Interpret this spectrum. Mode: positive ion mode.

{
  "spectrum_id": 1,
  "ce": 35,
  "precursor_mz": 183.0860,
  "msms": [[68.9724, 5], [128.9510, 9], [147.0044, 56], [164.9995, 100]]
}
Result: Composition C6H15O6+; not identified further. A better scan would help confirm this. Some main peaks are unassigned, so the spectrum may be mixed. The spectrum may be mixed. It comes off at 14.1 min.

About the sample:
Listed for the study as a whole: Petroselinum crispum, blank sample
MS platform: LTQ-FT (Thermo Fisher Scientific)
Run details: organism: Petroselinum crispum; cultivar: Paramount; tissue: shoot; treatment: greenhouse grown, 34S labeled
Title: LC-MS analysis of parsley
